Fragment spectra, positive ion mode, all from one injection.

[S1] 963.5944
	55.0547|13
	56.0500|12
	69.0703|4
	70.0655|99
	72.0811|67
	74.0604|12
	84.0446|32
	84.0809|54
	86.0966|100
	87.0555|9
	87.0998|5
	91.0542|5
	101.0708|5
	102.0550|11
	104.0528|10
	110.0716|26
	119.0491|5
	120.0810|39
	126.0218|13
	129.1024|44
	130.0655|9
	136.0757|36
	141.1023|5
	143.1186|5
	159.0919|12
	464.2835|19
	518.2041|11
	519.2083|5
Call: Low-mass fragments fit 159.0919 C10H11N2+, 143.1186 C7H15N2O+, 141.1023 C7H13N2O+, 136.0757 C8H10NO+, 130.0655 C9H8N+, 129.1024 C6H13N2O+, 120.0810 C8H10N+, 110.0716 C5H8N3+, 102.0550 C4H8NO2+, 101.0708 C4H9N2O+, 91.0542 C7H7+, 87.0555 C3H7N2O+, 86.0966 C5H12N+, 84.0809 C5H10N+, 84.0446 C4H6NO+, 74.0604 C3H8NO+, 72.0811 C4H10N+, 70.0655 C4H8N+, 56.0500 C3H6N+, 55.0547 C4H7+. Formula: undetermined. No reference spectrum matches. Retention time: 4.7 min.

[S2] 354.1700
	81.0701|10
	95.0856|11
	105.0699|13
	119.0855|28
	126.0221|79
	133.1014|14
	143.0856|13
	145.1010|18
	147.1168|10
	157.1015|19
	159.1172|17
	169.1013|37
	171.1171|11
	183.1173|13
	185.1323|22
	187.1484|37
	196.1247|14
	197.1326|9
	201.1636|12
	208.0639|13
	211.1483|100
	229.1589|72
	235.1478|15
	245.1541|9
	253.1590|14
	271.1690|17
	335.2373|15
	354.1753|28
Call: Low-mass fragments fit 171.1171 C13H15+, 169.1013 C13H13+, 159.1172 C12H15+, 157.1015 C12H13+, 147.1168 C11H15+, 145.1010 C11H13+, 143.0856 C11H11+, 133.1014 C10H13+, 119.0855 C9H11+, 105.0699 C8H9+, 95.0856 C7H11+, 81.0701 C6H9+. Formula: undetermined. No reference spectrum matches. Retention time: 4.7 min.

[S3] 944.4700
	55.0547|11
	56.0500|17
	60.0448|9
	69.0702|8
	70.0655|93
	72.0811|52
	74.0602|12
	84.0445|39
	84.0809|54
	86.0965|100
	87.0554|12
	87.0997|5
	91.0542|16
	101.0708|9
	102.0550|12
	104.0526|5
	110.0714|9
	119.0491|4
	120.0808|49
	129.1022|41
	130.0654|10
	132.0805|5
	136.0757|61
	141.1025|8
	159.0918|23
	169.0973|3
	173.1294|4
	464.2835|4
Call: Low-mass fragments fit 159.0918 C10H11N2+, 141.1025 C7H13N2O+, 136.0757 C8H10NO+, 130.0654 C9H8N+, 129.1022 C6H13N2O+, 120.0808 C8H10N+, 110.0714 C5H8N3+, 102.0550 C4H8NO2+, 101.0708 C4H9N2O+, 91.0542 C7H7+, 87.0554 C3H7N2O+, 86.0965 C5H12N+, 84.0809 C5H10N+, 84.0445 C4H6NO+, 74.0602 C3H8NO+, 72.0811 C4H10N+, 70.0655 C4H8N+, 69.0702 C5H9+, 60.0448 C2H6NO+, 56.0500 C3H6N+, 55.0547 C4H7+. Formula: undetermined. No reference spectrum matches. Retention time: 4.7 min.

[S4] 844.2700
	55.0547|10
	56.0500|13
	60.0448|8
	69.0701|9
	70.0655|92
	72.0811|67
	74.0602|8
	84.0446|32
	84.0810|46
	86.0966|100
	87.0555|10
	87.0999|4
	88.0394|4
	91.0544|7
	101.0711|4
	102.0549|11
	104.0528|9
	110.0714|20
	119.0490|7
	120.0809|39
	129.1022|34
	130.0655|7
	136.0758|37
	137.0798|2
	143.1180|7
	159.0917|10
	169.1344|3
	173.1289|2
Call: Low-mass fragments fit 159.0917 C10H11N2+, 143.1180 C7H15N2O+, 136.0758 C8H10NO+, 130.0655 C9H8N+, 129.1022 C6H13N2O+, 120.0809 C8H10N+, 110.0714 C5H8N3+, 102.0549 C4H8NO2+, 91.0544 C7H7+, 87.0555 C3H7N2O+, 86.0966 C5H12N+, 84.0810 C5H10N+, 84.0446 C4H6NO+, 74.0602 C3H8NO+, 72.0811 C4H10N+, 70.0655 C4H8N+, 69.0701 C5H9+, 60.0448 C2H6NO+, 56.0500 C3H6N+, 55.0547 C4H7+. Formula: undetermined. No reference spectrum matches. Retention time: 4.7 min.

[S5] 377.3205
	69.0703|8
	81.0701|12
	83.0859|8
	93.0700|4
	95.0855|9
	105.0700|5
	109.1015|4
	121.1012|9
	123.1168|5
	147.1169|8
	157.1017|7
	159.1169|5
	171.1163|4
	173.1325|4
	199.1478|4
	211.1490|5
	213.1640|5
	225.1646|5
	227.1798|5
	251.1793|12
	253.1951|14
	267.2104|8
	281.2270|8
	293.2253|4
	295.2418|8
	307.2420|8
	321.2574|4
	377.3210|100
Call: Best ion formula, uncertain: C28H41+. Retention time: 5.0 min.
Annotated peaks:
  69.0703 C5H9+
  81.0701 C6H9+
  83.0859 C6H11+
  93.0700 C7H9+
  95.0855 C7H11+
  105.0700 C8H9+
  109.1015 C8H13+
  121.1012 C9H13+
  123.1168 C9H15+
  147.1169 C11H15+
  157.1017 C12H13+
  159.1169 C12H15+
  171.1163 C13H15+
  173.1325 C13H17+
  199.1478 C15H19+
  211.1490 C16H19+
  213.1640 C16H21+
  225.1646 C17H21+
  227.1798 C17H23+
  251.1793 C19H23+
  253.1951 C19H25+
  267.2104 C20H27+
  281.2270 C21H29+ (C7H12 lost)
  295.2418 C22H31+ (C6H10 lost)
  307.2420 C23H31+ (C5H10 lost)
  321.2574 C24H33+ (C4H8 lost)
  377.3210 C28H41+ precursor
Possible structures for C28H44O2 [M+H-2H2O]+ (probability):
  25-hydroxyvitamin D2, C=C1CCC(O)CC1=CC=C1CCCC2(C)C1CCC2C(C)C=CC(C)C(C)(C)O, p=11%
  24-hydroxyvitamin D2, C=C1CCC(O)CC1=CC=C1CCCC2(C)C1CCC2C(C)C=CC(C)(O)C(C)C, p=6%
  other, p=83%

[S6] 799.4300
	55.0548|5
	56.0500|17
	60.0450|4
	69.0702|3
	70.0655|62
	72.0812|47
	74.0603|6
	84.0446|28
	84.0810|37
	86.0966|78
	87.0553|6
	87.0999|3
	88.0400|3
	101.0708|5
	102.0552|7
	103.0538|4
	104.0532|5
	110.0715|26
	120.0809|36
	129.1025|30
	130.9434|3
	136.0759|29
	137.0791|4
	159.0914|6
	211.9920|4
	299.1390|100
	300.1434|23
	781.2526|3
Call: Low-mass fragments fit 159.0914 C10H11N2+, 136.0759 C8H10NO+, 129.1025 C6H13N2O+, 120.0809 C8H10N+, 110.0715 C5H8N3+, 102.0552 C4H8NO2+, 87.0553 C3H7N2O+, 86.0966 C5H12N+, 84.0810 C5H10N+, 84.0446 C4H6NO+, 74.0603 C3H8NO+, 72.0812 C4H10N+, 70.0655 C4H8N+, 56.0500 C3H6N+, 55.0548 C4H7+. Formula: undetermined. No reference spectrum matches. Retention time: 5.1 min.

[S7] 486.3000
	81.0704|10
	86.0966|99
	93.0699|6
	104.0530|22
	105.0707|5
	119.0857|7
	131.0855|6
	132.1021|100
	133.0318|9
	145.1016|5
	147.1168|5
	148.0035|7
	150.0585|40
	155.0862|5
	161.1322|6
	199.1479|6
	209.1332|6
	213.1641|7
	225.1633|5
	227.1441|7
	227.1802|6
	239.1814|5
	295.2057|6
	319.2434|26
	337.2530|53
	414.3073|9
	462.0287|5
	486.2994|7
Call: Low-mass fragments fit 161.1322 C12H17+, 155.0862 C12H11+, 147.1168 C11H15+, 145.1016 C11H13+, 132.1021 C6H14NO2+, 131.0855 C10H11+, 119.0857 C9H11+, 93.0699 C7H9+, 86.0966 C5H12N+, 81.0704 C6H9+. Candidate ion formulas, none certain: C24H44N3O5S+ 0.14. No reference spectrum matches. Retention time: 5.0 min.

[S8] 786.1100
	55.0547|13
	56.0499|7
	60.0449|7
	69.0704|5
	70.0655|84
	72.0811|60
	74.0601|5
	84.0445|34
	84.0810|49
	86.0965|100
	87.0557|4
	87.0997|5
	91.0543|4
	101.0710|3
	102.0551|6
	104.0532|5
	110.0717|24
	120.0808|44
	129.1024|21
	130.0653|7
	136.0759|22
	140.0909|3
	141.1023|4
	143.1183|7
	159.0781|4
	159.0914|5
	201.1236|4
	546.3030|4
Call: Low-mass fragments fit 159.0914 C10H11N2+, 143.1183 C7H15N2O+, 136.0759 C8H10NO+, 130.0653 C9H8N+, 129.1024 C6H13N2O+, 120.0808 C8H10N+, 102.0551 C4H8NO2+, 86.0965 C5H12N+, 84.0810 C5H10N+, 84.0445 C4H6NO+, 74.0601 C3H8NO+, 72.0811 C4H10N+, 70.0655 C4H8N+, 60.0449 C2H6NO+, 56.0499 C3H6N+, 55.0547 C4H7+. Formula: undetermined. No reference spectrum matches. Retention time: 4.7 min.

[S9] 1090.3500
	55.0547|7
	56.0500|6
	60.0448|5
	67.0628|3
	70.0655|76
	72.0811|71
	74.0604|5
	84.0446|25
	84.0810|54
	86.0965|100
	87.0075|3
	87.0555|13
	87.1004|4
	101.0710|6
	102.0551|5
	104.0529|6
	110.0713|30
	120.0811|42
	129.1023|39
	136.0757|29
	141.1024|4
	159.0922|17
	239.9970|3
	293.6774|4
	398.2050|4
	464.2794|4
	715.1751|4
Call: Low-mass fragments fit 159.0922 C10H11N2+, 136.0757 C8H10NO+, 129.1023 C6H13N2O+, 120.0811 C8H10N+, 110.0713 C5H8N3+, 101.0710 C4H9N2O+, 87.0555 C3H7N2O+, 86.0965 C5H12N+, 84.0810 C5H10N+, 84.0446 C4H6NO+, 74.0604 C3H8NO+, 72.0811 C4H10N+, 70.0655 C4H8N+, 56.0500 C3H6N+, 55.0547 C4H7+. Formula: undetermined. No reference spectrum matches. Retention time: 4.7 min.

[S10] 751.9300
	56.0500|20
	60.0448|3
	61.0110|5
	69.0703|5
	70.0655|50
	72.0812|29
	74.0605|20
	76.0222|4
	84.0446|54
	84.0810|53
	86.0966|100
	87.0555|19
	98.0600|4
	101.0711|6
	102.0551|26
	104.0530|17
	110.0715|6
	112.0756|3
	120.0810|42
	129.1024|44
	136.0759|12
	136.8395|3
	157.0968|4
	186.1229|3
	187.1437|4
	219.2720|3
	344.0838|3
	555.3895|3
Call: Low-mass fragments fit 136.0759 C8H10NO+, 129.1024 C6H13N2O+, 120.0810 C8H10N+, 110.0715 C5H8N3+, 102.0551 C4H8NO2+, 101.0711 C4H9N2O+, 87.0555 C3H7N2O+, 86.0966 C5H12N+, 84.0810 C5H10N+, 84.0446 C4H6NO+, 74.0605 C3H8NO+, 72.0812 C4H10N+, 70.0655 C4H8N+, 69.0703 C5H9+, 56.0500 C3H6N+. Formula: undetermined. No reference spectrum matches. Retention time: 5.0 min.

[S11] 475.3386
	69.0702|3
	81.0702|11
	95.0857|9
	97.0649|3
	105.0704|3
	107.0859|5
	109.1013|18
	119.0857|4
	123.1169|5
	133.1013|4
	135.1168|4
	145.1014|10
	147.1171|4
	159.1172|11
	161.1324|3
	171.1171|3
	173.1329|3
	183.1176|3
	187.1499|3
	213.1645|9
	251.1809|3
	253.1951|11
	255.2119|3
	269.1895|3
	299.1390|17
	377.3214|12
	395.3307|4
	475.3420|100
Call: Low-mass fragments fit 173.1329 C13H17+, 171.1171 C13H15+, 161.1324 C12H17+, 159.1172 C12H15+, 147.1171 C11H15+, 145.1014 C11H13+, 135.1168 C10H15+, 133.1013 C10H13+, 123.1169 C9H15+, 119.0857 C9H11+, 109.1013 C8H13+, 107.0859 C8H11+, 105.0704 C8H9+, 97.0649 C6H9O+, 95.0857 C7H11+, 81.0702 C6H9+, 69.0702 C5H9+. Formula: undetermined. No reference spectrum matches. Retention time: 5.0 min.

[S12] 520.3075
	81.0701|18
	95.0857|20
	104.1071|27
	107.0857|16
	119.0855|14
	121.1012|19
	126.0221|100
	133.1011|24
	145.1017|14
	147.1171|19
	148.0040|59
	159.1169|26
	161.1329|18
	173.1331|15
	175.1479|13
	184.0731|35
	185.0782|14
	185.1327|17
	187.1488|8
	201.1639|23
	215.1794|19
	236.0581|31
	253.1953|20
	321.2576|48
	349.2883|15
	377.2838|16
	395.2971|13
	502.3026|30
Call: Low-mass fragments fit 173.1331 C13H17+, 161.1329 C12H17+, 159.1169 C12H15+, 147.1171 C11H15+, 145.1017 C11H13+, 133.1011 C10H13+, 121.1012 C9H13+, 119.0855 C9H11+, 107.0857 C8H11+, 104.1071 C5H14NO+, 95.0857 C7H11+, 81.0701 C6H9+. Formula: undetermined. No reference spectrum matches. Retention time: 5.0 min.

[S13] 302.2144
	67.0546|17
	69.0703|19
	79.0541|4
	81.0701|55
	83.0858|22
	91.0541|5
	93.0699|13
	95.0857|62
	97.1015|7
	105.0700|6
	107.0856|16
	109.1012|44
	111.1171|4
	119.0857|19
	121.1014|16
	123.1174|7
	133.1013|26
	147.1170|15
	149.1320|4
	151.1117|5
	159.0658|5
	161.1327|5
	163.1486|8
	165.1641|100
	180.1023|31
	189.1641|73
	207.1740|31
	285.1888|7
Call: Candidate ion formulas, none certain: C16H32NO2S+ 0.61. The first would be C16H31NO2S as [M+H]+. If C16H32NO2S+: peaks explained: 285.1888 C16H29O2S+, 207.1740 C14H23O+, 189.1641 C14H21+, 165.1641 C12H21+, 163.1486 C12H19+, 161.1327 C12H17+, 151.1117 C10H15O+, 149.1320 C11H17+, 147.1170 C11H15+, 133.1013 C10H13+, 123.1174 C9H15+, 121.1014 C9H13+, 119.0857 C9H11+, 111.1171 C8H15+, 109.1012 C8H13+, 107.0856 C8H11+, 105.0700 C8H9+, 97.1015 C7H13+, 95.0857 C7H11+, 93.0699 C7H9+, 91.0541 C7H7+, 83.0858 C6H11+, 81.0701 C6H9+, 79.0541 C6H7+, 69.0703 C5H9+, 67.0546 C5H7+. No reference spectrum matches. Retention time: 5.1 min.

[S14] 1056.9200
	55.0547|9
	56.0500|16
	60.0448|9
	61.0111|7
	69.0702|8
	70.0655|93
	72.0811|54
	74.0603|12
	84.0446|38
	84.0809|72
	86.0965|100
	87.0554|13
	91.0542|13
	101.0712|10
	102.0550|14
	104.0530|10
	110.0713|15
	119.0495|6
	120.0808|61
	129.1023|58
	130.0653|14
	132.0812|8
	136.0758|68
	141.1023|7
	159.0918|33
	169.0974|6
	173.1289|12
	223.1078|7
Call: Low-mass fragments fit 173.1289 C8H17N2O2+, 169.0974 C8H13N2O2+, 159.0918 C10H11N2+, 141.1023 C7H13N2O+, 136.0758 C8H10NO+, 132.0812 C9H10N+, 130.0653 C9H8N+, 129.1023 C6H13N2O+, 120.0808 C8H10N+, 110.0713 C5H8N3+, 102.0550 C4H8NO2+, 101.0712 C4H9N2O+, 91.0542 C7H7+, 87.0554 C3H7N2O+, 86.0965 C5H12N+, 84.0809 C5H10N+, 84.0446 C4H6NO+, 74.0603 C3H8NO+, 72.0811 C4H10N+, 70.0655 C4H8N+, 69.0702 C5H9+, 60.0448 C2H6NO+, 56.0500 C3H6N+, 55.0547 C4H7+. Formula: undetermined. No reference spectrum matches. Retention time: 4.7 min.

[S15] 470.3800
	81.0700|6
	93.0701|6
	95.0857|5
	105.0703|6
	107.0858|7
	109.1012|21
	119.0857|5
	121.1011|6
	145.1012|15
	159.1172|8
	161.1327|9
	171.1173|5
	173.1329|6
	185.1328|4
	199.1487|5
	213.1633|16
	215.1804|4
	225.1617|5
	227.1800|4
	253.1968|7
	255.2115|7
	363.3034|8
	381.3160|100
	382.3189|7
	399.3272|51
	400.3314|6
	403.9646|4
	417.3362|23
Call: Low-mass fragments fit 173.1329 C13H17+, 161.1327 C12H17+, 159.1172 C12H15+, 145.1012 C11H13+, 121.1011 C9H13+, 109.1012 C8H13+, 107.0858 C8H11+, 105.0703 C8H9+, 95.0857 C7H11+, 93.0701 C7H9+, 81.0700 C6H9+. Formula: undetermined. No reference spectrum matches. Retention time: 4.8 min.

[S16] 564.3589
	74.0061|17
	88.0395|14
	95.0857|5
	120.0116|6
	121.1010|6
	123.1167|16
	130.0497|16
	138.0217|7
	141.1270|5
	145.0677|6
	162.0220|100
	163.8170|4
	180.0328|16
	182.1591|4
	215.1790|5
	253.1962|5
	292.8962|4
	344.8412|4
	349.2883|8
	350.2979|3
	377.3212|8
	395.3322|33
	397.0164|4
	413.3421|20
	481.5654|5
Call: Low-mass fragments fit 130.0497 C5H8NO3+, 123.1167 C9H15+, 121.1010 C9H13+, 88.0395 C3H6NO2+. Formula: undetermined. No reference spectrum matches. Retention time: 5.0 min.

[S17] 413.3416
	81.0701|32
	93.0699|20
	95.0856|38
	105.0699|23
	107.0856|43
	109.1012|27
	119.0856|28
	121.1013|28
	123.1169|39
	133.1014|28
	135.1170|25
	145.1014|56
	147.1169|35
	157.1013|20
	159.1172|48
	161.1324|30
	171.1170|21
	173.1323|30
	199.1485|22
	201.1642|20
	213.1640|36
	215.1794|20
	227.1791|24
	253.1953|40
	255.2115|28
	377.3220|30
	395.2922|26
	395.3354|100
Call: Composition C28H45O2+; not identified further. Retention time: 5.1 min.
Annotated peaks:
  81.0701 C6H9+
  93.0699 C7H9+
  95.0856 C7H11+
  105.0699 C8H9+
  107.0856 C8H11+
  109.1012 C8H13+
  119.0856 C9H11+
  121.1013 C9H13+
  123.1169 C9H15+
  133.1014 C10H13+
  135.1170 C10H15+
  145.1014 C11H13+
  147.1169 C11H15+
  157.1013 C12H13+
  159.1172 C12H15+
  161.1324 C12H17+
  171.1170 C13H15+
  173.1323 C13H17+
  199.1485 C15H19+
  201.1642 C15H21+
  213.1640 C16H21+
  215.1794 C16H23+
  227.1791 C17H23+
  253.1953 C19H25+
  255.2115 C19H27+
  377.3220 C28H41+ (2 H2O lost)

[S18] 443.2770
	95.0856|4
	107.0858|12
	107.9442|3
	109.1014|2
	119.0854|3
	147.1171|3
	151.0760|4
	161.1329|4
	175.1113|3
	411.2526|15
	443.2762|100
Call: Best ion formula, uncertain: C25H40NaO5+. Retention time: 5.1 min.
Annotated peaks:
  95.0856 C7H11+
  107.0858 C8H11+
  109.1014 C8H13+
  119.0854 C9H11+
  147.1171 C11H15+
  151.0760 C9H11O2+
  161.1329 C12H17+
  175.1113 C12H15O+
  443.2762 C25H40NaO5+ precursor
Possible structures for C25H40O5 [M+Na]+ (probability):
  Stolonoxide A methyl ester, C=CCCC=CC=CCCCCCCC1CCC(C2CCC(CC(=O)OC)OO2)O1, p=10%
  other, p=90%

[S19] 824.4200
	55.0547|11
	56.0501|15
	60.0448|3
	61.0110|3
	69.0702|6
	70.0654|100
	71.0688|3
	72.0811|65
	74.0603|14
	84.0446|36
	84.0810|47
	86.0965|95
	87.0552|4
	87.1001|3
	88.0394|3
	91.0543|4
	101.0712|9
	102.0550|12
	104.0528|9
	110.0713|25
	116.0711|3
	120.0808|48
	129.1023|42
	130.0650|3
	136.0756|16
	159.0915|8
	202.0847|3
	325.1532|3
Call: Low-mass fragments fit 159.0915 C10H11N2+, 136.0756 C8H10NO+, 129.1023 C6H13N2O+, 120.0808 C8H10N+, 110.0713 C5H8N3+, 102.0550 C4H8NO2+, 101.0712 C4H9N2O+, 86.0965 C5H12N+, 84.0810 C5H10N+, 84.0446 C4H6NO+, 74.0603 C3H8NO+, 72.0811 C4H10N+, 70.0654 C4H8N+, 69.0702 C5H9+, 56.0501 C3H6N+, 55.0547 C4H7+. Formula: undetermined. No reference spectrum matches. Retention time: 4.9 min.

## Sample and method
Organism or sample type: Mus musculus
Instrument: Q Exactive
Extract: methanol-water (1:1)
Method: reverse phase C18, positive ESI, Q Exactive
Material: gallbladder
Data set: ABX 3D Mouse Plates 1-16
Tags: 3DMouse
